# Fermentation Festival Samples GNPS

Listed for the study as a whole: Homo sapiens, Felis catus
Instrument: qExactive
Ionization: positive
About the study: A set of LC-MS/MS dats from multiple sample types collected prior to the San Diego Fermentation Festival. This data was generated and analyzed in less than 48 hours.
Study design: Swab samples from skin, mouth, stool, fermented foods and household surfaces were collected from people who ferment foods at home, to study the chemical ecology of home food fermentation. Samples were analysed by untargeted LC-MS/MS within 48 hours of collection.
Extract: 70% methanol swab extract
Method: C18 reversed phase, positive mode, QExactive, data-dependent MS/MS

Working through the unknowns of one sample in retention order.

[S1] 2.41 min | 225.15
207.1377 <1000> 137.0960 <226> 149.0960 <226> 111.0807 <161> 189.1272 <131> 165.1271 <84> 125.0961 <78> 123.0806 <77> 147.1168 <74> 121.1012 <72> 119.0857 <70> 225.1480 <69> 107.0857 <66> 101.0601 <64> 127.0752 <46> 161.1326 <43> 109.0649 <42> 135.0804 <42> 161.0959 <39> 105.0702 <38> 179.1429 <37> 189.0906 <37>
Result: By mass alone: 165.1271 C11H17O+, 149.0960 C10H13O+, 147.1168 C11H15+, 137.0960 C9H13O+, 125.0961 C8H13O+, 123.0806 C8H11O+, 119.0857 C9H11+, 111.0807 C7H11O+, 107.0857 C8H11+, 101.0601 C5H9O2+.

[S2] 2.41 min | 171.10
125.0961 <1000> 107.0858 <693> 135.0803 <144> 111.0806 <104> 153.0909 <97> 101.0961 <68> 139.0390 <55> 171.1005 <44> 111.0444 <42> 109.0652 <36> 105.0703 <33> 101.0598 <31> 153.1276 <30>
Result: By mass alone: 125.0961 C8H13O+, 111.0806 C7H11O+, 107.0858 C8H11+, 101.0961 C6H13O+.

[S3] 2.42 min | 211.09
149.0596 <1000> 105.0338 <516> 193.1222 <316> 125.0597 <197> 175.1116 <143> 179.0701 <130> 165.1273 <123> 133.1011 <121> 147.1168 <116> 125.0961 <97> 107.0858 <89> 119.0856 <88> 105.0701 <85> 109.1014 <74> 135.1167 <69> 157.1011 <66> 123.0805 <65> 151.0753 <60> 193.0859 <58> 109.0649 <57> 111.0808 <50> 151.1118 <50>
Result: By mass alone: 147.1168 C11H15+, 135.1167 C10H15+, 133.1011 C10H13+, 125.0961 C8H13O+, 123.0805 C8H11O+, 119.0856 C9H11+, 111.0808 C7H11O+, 109.1014 C8H13+, 109.0649 C7H9O+, 107.0858 C8H11+, 105.0701 C8H9+.

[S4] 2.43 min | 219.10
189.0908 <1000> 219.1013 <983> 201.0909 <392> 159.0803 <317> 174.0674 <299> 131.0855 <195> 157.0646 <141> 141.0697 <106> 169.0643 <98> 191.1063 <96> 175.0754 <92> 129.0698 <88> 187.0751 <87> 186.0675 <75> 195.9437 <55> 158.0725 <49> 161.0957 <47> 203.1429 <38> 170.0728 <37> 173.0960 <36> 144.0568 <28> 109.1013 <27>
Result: By mass alone: 141.0697 C11H9+, 131.0855 C10H11+, 129.0698 C10H9+.

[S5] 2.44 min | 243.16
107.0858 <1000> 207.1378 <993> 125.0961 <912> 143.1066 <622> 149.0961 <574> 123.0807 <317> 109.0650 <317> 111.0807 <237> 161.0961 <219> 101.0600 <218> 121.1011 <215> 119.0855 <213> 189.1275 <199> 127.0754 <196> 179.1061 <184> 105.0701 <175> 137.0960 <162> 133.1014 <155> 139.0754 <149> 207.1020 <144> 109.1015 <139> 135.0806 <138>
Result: By mass alone: 143.1066 C8H15O2+, 137.0960 C9H13O+, 127.0754 C7H11O2+, 125.0961 C8H13O+, 123.0807 C8H11O+, 111.0807 C7H11O+, 109.1015 C8H13+, 109.0650 C7H9O+, 107.0858 C8H11+, 101.0600 C5H9O2+.

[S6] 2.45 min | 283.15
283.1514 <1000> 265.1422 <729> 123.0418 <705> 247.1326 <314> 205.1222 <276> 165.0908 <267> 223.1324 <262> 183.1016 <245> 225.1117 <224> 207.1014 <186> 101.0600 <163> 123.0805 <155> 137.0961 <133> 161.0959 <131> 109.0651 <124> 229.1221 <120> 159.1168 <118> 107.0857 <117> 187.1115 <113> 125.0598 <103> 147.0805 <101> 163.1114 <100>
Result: Best ion formula, uncertain: C19H21O2+. What was isolated is the M+2 isotope of that ion.

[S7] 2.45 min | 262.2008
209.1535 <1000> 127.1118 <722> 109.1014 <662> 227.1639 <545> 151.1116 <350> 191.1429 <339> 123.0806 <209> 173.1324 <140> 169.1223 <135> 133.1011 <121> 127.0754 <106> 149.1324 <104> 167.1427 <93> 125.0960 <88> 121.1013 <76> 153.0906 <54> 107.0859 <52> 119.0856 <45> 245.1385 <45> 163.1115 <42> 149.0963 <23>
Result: By mass alone: 127.1118 C8H15O+.

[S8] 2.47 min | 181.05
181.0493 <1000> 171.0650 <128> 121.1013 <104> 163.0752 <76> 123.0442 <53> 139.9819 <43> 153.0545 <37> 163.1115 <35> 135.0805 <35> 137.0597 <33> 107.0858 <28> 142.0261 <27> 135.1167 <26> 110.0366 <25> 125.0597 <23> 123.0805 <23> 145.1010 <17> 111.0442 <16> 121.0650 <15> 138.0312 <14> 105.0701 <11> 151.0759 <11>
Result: By mass alone: 153.0545 C8H9O3+, 125.0597 C7H9O2+, 123.0442 C7H7O2+, 121.0650 C8H9O+, 111.0442 C6H7O2+, 105.0701 C8H9+.

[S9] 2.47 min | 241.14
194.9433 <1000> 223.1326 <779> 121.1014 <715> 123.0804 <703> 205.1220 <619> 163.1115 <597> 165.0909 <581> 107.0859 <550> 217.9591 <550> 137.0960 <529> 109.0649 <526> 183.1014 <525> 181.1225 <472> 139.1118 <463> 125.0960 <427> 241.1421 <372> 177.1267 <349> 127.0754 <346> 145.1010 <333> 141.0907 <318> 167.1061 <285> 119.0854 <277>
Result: No confident match or formula.

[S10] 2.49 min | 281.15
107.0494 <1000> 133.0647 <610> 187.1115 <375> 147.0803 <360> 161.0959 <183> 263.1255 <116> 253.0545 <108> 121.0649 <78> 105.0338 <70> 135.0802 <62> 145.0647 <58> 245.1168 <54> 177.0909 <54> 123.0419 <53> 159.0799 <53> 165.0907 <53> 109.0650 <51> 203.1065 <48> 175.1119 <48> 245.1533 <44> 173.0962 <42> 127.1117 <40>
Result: By mass alone: 135.0802 C9H11O+, 121.0649 C8H9O+, 109.0650 C7H9O+, 107.0494 C7H7O+.

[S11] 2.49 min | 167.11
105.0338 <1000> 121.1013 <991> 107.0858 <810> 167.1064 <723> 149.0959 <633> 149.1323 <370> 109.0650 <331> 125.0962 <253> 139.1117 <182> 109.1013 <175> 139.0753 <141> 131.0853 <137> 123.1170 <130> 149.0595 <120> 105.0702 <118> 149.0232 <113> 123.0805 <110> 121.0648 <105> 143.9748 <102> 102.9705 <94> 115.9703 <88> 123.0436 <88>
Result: Unassigned.

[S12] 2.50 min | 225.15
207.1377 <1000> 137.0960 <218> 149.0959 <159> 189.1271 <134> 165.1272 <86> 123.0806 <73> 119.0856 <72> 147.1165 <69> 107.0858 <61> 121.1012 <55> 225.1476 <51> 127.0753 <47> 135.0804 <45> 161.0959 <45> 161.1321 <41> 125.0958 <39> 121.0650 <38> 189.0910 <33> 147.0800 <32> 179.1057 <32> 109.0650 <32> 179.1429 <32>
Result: By mass alone: 165.1272 C11H17O+, 149.0959 C10H13O+, 147.1165 C11H15+, 137.0960 C9H13O+, 123.0806 C8H11O+, 119.0856 C9H11+, 107.0858 C8H11+.

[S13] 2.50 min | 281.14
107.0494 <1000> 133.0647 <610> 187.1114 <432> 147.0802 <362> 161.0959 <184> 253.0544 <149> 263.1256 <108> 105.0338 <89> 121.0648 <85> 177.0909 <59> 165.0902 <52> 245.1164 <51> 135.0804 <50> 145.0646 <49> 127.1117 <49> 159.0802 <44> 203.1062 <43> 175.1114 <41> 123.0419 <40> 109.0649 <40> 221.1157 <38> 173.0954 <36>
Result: By mass alone: 135.0804 C9H11O+, 121.0648 C8H9O+, 107.0494 C7H7O+.

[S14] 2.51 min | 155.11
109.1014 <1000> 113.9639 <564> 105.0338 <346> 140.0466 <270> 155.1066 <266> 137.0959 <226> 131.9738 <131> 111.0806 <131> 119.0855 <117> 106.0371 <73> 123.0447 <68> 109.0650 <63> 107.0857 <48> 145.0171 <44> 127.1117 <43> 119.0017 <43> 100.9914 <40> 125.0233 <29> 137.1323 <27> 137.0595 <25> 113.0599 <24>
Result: No confident match or formula.

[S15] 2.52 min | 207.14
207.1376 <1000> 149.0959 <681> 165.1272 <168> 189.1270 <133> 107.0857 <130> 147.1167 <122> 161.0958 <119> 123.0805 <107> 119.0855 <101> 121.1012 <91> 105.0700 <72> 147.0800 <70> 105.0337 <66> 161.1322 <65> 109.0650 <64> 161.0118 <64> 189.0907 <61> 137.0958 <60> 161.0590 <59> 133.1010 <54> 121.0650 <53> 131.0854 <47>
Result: By mass alone: 121.0650 C8H9O+, 109.0650 C7H9O+, 107.0857 C8H11+, 105.0700 C8H9+.

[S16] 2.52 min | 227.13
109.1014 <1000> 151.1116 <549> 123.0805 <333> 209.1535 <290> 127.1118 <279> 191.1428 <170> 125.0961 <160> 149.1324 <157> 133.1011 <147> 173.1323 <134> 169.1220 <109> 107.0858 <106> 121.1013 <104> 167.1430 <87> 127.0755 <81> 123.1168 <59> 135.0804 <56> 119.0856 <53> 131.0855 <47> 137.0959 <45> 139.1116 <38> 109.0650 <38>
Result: By mass alone: 173.1323 C13H17+, 149.1324 C11H17+, 133.1011 C10H13+, 123.1168 C9H15+, 119.0856 C9H11+, 109.1014 C8H13+, 107.0858 C8H11+.

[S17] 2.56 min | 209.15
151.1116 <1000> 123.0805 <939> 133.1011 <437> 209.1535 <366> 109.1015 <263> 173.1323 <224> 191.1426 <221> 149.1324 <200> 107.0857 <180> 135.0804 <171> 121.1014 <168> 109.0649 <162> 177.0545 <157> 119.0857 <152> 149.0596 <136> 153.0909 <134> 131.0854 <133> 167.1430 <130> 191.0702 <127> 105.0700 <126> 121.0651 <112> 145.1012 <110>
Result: No annotation.

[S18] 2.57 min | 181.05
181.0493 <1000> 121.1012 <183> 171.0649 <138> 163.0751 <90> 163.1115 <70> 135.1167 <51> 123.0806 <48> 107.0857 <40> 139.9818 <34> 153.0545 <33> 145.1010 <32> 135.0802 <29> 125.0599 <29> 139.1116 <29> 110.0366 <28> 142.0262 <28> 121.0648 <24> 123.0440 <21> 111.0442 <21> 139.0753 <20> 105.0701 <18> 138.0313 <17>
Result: By mass alone: 153.0545 C8H9O3+, 125.0599 C7H9O2+, 123.0440 C7H7O2+, 121.0648 C8H9O+, 111.0442 C6H7O2+, 105.0701 C8H9+.

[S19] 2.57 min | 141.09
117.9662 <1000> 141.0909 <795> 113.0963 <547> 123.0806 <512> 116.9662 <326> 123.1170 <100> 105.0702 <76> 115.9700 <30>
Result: By mass alone: 123.0806 C8H11O+, 113.0963 C7H13O+.

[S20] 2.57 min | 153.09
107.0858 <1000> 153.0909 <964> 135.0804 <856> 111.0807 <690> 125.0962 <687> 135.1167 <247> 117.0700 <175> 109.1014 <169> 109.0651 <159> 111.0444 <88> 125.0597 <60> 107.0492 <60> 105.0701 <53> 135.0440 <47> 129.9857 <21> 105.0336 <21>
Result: By mass alone: 135.0804 C9H11O+, 125.0962 C8H13O+, 125.0597 C7H9O2+, 111.0807 C7H11O+, 111.0444 C6H7O2+, 109.1014 C8H13+, 109.0651 C7H9O+, 107.0858 C8H11+, 107.0492 C7H7O+, 105.0701 C8H9+.

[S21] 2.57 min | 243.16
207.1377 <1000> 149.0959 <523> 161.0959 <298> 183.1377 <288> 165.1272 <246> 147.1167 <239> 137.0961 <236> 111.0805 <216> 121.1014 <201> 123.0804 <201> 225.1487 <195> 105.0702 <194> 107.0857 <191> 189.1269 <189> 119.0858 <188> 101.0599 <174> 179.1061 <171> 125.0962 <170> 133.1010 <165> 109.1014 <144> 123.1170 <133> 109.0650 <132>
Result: By mass alone: 165.1272 C11H17O+, 137.0961 C9H13O+, 125.0962 C8H13O+, 123.1170 C9H15+, 123.0804 C8H11O+, 111.0805 C7H11O+, 109.1014 C8H13+, 109.0650 C7H9O+, 107.0857 C8H11+, 101.0599 C5H9O2+.

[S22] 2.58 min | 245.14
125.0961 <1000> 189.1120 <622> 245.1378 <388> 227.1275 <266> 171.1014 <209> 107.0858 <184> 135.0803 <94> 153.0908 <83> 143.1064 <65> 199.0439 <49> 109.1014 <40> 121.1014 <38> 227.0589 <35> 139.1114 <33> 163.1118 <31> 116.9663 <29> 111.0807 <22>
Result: By mass alone: 171.1014 C9H15O3+, 143.1064 C8H15O2+, 125.0961 C8H13O+, 107.0858 C8H11+.
